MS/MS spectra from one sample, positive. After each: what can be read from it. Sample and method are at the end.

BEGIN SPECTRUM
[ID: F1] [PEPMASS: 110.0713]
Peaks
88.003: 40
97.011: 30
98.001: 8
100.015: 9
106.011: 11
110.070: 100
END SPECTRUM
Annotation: Likely formula C5H7N3 ([M+H]+, ion C5H8N3+). Elutes at 9.8 min.

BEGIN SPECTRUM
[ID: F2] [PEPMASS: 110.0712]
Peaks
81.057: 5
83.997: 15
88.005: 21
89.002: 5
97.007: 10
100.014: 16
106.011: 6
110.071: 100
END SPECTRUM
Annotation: Ion formula probably C5H8N3+. This scan alone may not settle the call. Elutes at 9.8 min.

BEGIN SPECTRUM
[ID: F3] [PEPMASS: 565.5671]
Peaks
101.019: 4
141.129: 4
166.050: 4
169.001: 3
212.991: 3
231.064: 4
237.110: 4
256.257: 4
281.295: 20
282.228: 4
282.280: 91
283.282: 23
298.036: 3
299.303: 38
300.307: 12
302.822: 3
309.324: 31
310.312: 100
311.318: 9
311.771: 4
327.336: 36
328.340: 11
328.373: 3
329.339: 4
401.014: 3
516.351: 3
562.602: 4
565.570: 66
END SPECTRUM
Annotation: Candidate ion formulas, none certain: C36H73N2O2+, score 0.48. Elutes at 9.5 min.

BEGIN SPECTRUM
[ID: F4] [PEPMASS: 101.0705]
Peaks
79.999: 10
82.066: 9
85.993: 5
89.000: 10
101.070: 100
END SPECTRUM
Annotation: Ion formula probably C4H9N2O+. This scan alone may not settle the call. Elutes at 9.4 min.

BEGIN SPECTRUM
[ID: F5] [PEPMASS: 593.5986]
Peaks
90.976: 3
138.979: 2
173.156: 2
193.084: 2
198.998: 3
215.107: 2
219.088: 2
221.112: 2
282.278: 2
309.328: 33
310.310: 100 (C20H40NO+)
311.313: 14
312.313: 6
327.338: 26 (C20H43N2O+)
328.341: 10
329.340: 2
338.342: 3
355.363: 2
384.963: 2
419.261: 2
424.981: 1
454.359: 2
469.033: 1
576.333: 2
590.272: 2
590.317: 1
590.542: 2
593.595: 49 (C38H77N2O2+ precursor)
END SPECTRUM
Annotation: [M+H]+ of C38H76N2O2; a weak lead is CCCCCCCCCCCCCCCCCC(=O)NCCNC(=O)CCCCCCCCCCCCCCCCC or something close to it. This scan alone may not settle the call. Elutes at 9.8 min.
Candidates for C38H76N2O2 [M+H]+, with the chance of each: CCCCCCCCCCCCCCCCCC(=O)NCCNC(=O)CCCCCCCCCCCCCCCCC (0.61); something else (0.39)

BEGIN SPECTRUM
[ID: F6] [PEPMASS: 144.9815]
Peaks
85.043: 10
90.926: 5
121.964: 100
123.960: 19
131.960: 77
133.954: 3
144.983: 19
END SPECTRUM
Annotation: Likely inorganic or metal-containing ion. Elutes at 9.3 min.

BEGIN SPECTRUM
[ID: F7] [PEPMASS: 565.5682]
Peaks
79.055: 2
123.080: 2
169.160: 2
183.131: 2
190.899: 4
196.080: 2
199.090: 2
237.118: 2
268.237: 2
271.117: 2
281.295: 20 (C18H37N2+)
282.279: 100 (C18H36NO+)
283.280: 23
299.305: 35 (C18H39N2O+)
300.309: 10
308.814: 2
309.326: 28 (C20H41N2+)
310.311: 84 (C20H40NO+)
311.312: 19
327.337: 43 (C20H43N2O+)
328.342: 14
352.842: 2
384.136: 2
386.324: 2
487.047: 2
499.953: 2
547.559: 3
565.568: 52 (C36H73N2O2+ precursor)
END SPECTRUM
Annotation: Likely N-[2-(hexadecanoylamino)ethyl]octadecanamide, CCCCCCCCCCCCCCCCCC(=O)NCCNC(=O)CCCCCCCCCCCCCCC or a close isomer (C36H72N2O2, [M+H]+). Elutes at 9.5 min.
Candidates for C36H72N2O2 [M+H]+, with the chance of each: N-[2-(hexadecanoylamino)ethyl]octadecanamide, CCCCCCCCCCCCCCCCCC(=O)NCCNC(=O)CCCCCCCCCCCCCCC (0.72); something else (0.28)

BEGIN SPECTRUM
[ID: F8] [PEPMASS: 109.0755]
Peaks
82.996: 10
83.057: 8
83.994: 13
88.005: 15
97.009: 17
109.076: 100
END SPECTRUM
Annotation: Ion formula C6H9N2+; adduct and structure open. This scan alone may not settle the call. Elutes at 9.7 min.

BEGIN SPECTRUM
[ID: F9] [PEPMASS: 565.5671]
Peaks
281.296: 31 (C18H37N2+)
282.280: 86 (C18H36NO+)
283.284: 16
284.294: 1
299.305: 60 (C18H39N2O+)
300.310: 12
301.312: 1
309.327: 34 (C20H41N2+)
310.311: 96 (C20H40NO+)
311.315: 16
312.317: 3
327.338: 60 (C20H43N2O+)
328.341: 10
329.346: 1
547.565: 3
565.567: 100 (C36H73N2O2+ precursor)
END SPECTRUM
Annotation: Likely N-[2-(hexadecanoylamino)ethyl]octadecanamide, CCCCCCCCCCCCCCCCCC(=O)NCCNC(=O)CCCCCCCCCCCCCCC or a close isomer (C36H72N2O2, [M+H]+). Elutes at 9.6 min.
Candidates for C36H72N2O2 [M+H]+, with the chance of each: N-[2-(hexadecanoylamino)ethyl]octadecanamide, CCCCCCCCCCCCCCCCCC(=O)NCCNC(=O)CCCCCCCCCCCCCCC (0.73); something else (0.27)

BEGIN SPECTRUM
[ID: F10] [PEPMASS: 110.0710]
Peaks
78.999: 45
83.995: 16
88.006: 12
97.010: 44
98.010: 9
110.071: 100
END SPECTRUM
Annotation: Likely formula C5H7N3 ([M+H]+, ion C5H8N3+). Elutes at 9.2 min.

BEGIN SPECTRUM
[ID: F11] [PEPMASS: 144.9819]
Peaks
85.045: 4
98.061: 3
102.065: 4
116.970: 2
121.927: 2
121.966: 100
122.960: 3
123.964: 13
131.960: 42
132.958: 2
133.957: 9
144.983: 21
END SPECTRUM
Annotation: Likely inorganic or metal-containing ion. Elutes at 9.3 min.

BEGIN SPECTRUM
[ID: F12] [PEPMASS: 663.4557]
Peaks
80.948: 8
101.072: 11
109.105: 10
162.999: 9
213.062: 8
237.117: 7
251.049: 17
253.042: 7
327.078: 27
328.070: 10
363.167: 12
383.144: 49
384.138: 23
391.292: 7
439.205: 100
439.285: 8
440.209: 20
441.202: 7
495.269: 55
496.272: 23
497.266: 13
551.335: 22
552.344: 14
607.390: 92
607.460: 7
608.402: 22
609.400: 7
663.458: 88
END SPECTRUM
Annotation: Mass differences fit C4H8 to 607.390. Elutes at 9.6 min.

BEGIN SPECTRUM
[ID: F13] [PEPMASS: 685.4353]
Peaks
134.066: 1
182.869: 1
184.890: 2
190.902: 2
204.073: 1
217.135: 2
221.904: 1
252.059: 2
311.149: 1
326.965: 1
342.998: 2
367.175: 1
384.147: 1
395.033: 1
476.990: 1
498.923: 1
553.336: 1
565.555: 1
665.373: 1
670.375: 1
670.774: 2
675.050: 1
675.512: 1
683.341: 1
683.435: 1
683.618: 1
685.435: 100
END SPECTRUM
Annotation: Ion formula probably C42H63NaO4P+. This scan alone may not settle the call. Elutes at 9.5 min.

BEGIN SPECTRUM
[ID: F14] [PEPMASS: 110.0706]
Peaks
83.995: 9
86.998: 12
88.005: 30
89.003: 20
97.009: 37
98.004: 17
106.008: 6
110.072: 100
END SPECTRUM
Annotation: Ion formula probably C5H8N3+. This scan alone may not settle the call. Elutes at 9.8 min.

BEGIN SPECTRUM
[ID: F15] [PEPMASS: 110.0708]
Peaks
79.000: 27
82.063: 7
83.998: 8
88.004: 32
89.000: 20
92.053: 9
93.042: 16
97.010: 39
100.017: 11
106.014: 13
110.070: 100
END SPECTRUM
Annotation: Ion formula C5H8N3+; adduct and structure open. This scan alone may not settle the call. Elutes at 9.2 min.

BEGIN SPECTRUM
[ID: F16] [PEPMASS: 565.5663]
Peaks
180.075: 2
216.065: 1
235.098: 1
235.178: 1
254.979: 1
263.121: 1
265.167: 1
281.247: 2
281.296: 24 (C18H37N2+)
282.033: 1
282.280: 98 (C18H36NO+)
283.284: 19
297.349: 1
299.305: 36 (C18H39N2O+)
300.305: 7
309.326: 27 (C20H41N2+)
309.376: 1
310.310: 100 (C20H40NO+)
311.314: 20
312.319: 3
327.336: 35 (C20H43N2O+)
328.339: 4
330.995: 1
356.981: 1
483.441: 1
547.553: 4
563.271: 1
565.568: 47 (C36H73N2O2+ precursor)
END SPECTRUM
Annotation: Likely N-[2-(hexadecanoylamino)ethyl]octadecanamide, CCCCCCCCCCCCCCCCCC(=O)NCCNC(=O)CCCCCCCCCCCCCCC or a close isomer (C36H72N2O2, [M+H]+). Elutes at 9.5 min.
Candidates for C36H72N2O2 [M+H]+, with the chance of each: N-[2-(hexadecanoylamino)ethyl]octadecanamide, CCCCCCCCCCCCCCCCCC(=O)NCCNC(=O)CCCCCCCCCCCCCCC (0.73); something else (0.27)

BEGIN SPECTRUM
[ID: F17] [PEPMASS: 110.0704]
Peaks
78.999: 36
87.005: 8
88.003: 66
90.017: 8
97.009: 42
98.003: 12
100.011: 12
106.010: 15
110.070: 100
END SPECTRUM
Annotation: Likely formula C5H7N3 ([M+H]+, ion C5H8N3+). Elutes at 9.2 min.

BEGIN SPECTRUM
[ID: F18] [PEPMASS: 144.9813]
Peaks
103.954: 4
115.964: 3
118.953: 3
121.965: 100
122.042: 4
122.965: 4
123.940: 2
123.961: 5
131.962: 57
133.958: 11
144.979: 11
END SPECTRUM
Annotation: Likely inorganic or metal-containing ion. Elutes at 9.3 min.

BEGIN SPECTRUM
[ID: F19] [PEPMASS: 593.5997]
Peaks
90.974: 2
107.966: 2
177.012: 2
250.110: 3
255.029: 2
257.095: 2
258.953: 2
299.346: 2
309.328: 17 (C20H41N2+)
309.939: 2
310.247: 2
310.311: 100 (C20H40NO+)
310.843: 2
311.315: 17
312.328: 3
327.335: 32 (C20H43N2O+)
328.339: 6
333.133: 2
333.211: 2
337.359: 2
339.340: 1
371.201: 2
426.215: 2
521.272: 2
568.005: 2
584.687: 3
590.500: 1
593.598: 33 (C38H77N2O2+ precursor)
END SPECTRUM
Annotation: Likely CCCCCCCCCCCCCCCCCC(=O)NCCNC(=O)CCCCCCCCCCCCCCCCC or a close isomer (C38H76N2O2, [M+H]+). Elutes at 9.8 min.
Candidates for C38H76N2O2 [M+H]+, with the chance of each: CCCCCCCCCCCCCCCCCC(=O)NCCNC(=O)CCCCCCCCCCCCCCCCC (0.74); something else (0.26)

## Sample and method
Organism listed for the study: Homo sapiens
Instrument: maXis
Preparation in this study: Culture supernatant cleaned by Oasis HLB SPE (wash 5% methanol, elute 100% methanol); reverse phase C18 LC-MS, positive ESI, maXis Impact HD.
Medium: reinforced clostridial medium
Setting: aerobic
Strain: Staphylococcus capitis SK14
Method: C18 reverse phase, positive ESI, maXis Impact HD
Extract: SPE, 100% methanol elution
Material: culture supernatant
Data set: HMP cultures full set
Keywords: bacteria, cultures, gut
